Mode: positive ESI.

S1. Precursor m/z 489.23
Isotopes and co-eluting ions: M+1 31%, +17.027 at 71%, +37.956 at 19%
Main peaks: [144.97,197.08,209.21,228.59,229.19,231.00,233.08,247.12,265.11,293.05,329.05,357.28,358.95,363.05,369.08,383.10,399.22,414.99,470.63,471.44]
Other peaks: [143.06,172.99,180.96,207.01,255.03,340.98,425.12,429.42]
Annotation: Tentative composition C30H33O6+. This spectrum alone may not be enough to confirm it. Observed at 98.2 min. Energy setting: 35.

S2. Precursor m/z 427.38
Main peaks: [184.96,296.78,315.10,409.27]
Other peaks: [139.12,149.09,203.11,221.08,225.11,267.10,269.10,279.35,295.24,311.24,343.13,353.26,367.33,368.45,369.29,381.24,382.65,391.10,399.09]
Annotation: Tentative composition C26H51O4+. This spectrum alone may not be enough to confirm it. Observed at 98.8 min. Energy setting: 35.

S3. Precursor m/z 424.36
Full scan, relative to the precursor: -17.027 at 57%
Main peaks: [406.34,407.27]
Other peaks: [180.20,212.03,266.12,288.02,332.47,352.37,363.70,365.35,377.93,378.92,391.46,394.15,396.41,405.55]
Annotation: Tentative composition C22H50NO6+. This spectrum alone may not be enough to confirm it. Observed at 100.3 min. Energy setting: 35.

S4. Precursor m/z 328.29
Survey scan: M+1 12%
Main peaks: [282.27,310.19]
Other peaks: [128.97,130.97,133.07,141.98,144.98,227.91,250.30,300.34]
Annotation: Tentative composition C19H38NO3+. This spectrum alone may not be enough to confirm it. Observed at 101.3 min. Energy setting: 35.

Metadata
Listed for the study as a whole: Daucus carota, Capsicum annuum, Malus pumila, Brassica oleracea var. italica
MS platform: LTQ-FT (Thermo Fisher Scientific)
Sample metadata: tissue: fruit; isolate: KDRI2022_SE62_KP015; organism: Fragaria x ananassa
Title: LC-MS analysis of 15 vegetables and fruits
